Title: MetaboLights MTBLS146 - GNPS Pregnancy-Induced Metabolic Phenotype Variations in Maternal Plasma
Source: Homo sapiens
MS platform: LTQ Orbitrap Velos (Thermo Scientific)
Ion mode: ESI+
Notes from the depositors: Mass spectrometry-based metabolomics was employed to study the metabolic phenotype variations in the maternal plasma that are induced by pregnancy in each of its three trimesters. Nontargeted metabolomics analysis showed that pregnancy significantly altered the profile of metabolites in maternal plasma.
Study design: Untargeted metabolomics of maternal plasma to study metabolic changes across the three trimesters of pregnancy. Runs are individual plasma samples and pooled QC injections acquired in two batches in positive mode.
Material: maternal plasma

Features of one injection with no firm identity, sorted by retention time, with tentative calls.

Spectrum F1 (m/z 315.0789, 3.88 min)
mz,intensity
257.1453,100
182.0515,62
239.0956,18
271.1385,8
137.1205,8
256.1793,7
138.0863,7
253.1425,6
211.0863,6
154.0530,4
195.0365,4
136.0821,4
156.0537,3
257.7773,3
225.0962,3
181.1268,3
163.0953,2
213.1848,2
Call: The ion is C10H16N2NaO8+. A better scan would help confirm this. Some main peaks are unassigned, so the spectrum may be mixed.

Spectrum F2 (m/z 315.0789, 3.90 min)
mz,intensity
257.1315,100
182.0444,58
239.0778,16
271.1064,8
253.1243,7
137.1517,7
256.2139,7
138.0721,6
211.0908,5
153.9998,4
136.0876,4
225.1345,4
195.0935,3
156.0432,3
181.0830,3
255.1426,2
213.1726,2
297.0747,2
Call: Tentative composition C10H16N2NaO8+. A better scan would help confirm this. Some main peaks are unassigned, so the spectrum may be mixed.

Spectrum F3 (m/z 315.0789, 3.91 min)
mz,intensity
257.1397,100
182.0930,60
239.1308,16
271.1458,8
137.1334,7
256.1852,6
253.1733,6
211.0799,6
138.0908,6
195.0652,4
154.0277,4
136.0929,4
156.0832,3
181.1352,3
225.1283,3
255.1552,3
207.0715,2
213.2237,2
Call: Tentative composition C10H16N2NaO8+. A better scan would help confirm this. Some main peaks are unassigned, so the spectrum may be mixed.

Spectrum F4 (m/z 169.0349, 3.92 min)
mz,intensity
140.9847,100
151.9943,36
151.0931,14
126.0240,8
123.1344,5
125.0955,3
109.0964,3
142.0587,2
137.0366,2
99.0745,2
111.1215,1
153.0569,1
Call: The ion is C5H5N4O3+. A better scan would help confirm this. Some main peaks are unassigned, so the spectrum may be mixed.

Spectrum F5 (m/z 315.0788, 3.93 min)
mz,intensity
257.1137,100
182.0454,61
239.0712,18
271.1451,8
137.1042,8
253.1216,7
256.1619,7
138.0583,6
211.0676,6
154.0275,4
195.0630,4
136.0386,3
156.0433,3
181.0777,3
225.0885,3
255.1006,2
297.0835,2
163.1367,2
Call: Tentative composition C10H16N2NaO8+. Some main peaks are unassigned, so the spectrum may be mixed.

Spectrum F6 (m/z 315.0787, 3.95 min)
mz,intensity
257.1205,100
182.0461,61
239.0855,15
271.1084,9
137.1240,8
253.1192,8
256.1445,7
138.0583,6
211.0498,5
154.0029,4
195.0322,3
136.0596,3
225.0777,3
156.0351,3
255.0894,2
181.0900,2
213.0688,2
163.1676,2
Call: Tentative composition C10H16N2NaO8+. A better scan would help confirm this. Some main peaks are unassigned, so the spectrum may be mixed.

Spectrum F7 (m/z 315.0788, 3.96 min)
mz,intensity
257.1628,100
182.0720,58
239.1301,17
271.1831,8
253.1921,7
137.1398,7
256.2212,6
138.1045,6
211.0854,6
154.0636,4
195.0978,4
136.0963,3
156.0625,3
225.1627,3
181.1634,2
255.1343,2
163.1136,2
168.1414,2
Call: Tentative composition C10H16N2NaO8+. A better scan would help confirm this. Some main peaks are unassigned, so the spectrum may be mixed.

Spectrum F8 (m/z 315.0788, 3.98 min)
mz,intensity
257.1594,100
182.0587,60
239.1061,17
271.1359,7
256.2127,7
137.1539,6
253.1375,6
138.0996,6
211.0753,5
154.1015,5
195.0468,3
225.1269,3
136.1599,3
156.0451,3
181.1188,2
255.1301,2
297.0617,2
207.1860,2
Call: Tentative composition C10H16N2NaO8+. A better scan would help confirm this. Some main peaks are unassigned, so the spectrum may be mixed.

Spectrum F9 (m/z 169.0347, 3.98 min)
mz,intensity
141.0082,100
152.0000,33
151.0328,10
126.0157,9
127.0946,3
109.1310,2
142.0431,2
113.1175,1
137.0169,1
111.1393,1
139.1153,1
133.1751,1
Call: The ion is C5H5N4O3+. A better scan would help confirm this. Some main peaks are unassigned, so the spectrum may be mixed.

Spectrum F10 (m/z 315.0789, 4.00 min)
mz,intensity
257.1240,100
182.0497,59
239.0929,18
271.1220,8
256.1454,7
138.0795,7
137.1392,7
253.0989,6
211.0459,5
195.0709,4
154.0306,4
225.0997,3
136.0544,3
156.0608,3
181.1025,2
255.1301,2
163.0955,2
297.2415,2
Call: The ion is C10H16N2NaO8+. A better scan would help confirm this. Some main peaks are unassigned, so the spectrum may be mixed.

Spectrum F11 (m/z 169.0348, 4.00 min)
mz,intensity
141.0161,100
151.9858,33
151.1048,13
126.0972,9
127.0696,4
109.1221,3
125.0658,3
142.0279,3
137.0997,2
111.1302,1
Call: Likely Uric acid, O=c1[nH]c(=O)c2[nH]c(O)nc2[nH]1 or a close isomer (C5H4N4O3, [M+H]+). A better scan would help confirm this. Confidence 0.75.
Chance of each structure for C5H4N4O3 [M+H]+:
- Uric acid, O=c1[nH]c(=O)c2[nH]c(O)nc2[nH]1: 0.16
- something else: 0.84

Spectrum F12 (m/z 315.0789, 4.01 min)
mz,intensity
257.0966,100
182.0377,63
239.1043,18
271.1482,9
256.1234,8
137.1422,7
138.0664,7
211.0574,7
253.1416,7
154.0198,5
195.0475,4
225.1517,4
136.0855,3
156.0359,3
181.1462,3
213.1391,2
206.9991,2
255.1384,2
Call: Tentative composition C10H16N2NaO8+. A better scan would help confirm this. Some main peaks are unassigned, so the spectrum may be mixed.

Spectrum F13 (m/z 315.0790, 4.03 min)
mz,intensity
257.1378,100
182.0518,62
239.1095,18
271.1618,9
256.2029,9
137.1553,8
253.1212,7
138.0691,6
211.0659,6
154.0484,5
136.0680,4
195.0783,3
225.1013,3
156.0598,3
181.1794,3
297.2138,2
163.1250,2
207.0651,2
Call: The ion is C10H16N2NaO8+. A better scan would help confirm this. Some main peaks are unassigned, so the spectrum may be mixed.

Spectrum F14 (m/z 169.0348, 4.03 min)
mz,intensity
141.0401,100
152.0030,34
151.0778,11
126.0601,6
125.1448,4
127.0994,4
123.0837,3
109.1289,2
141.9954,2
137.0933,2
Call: Likely Uric acid, O=c1[nH]c(=O)c2[nH]c(O)nc2[nH]1 or a close isomer (C5H4N4O3, [M+H]+). Confidence 0.79.
Assigned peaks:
- 141.0401 = C4H5N4O2+ (CO lost)
Chance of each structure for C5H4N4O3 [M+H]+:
- Uric acid, O=c1[nH]c(=O)c2[nH]c(O)nc2[nH]1: 0.22
- something else: 0.78

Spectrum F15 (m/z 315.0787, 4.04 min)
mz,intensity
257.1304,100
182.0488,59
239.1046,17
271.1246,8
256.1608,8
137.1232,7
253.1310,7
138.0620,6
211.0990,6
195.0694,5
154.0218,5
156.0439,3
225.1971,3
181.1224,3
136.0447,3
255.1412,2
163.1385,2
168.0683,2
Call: Tentative composition C10H16N2NaO8+. A better scan would help confirm this. Some main peaks are unassigned, so the spectrum may be mixed.
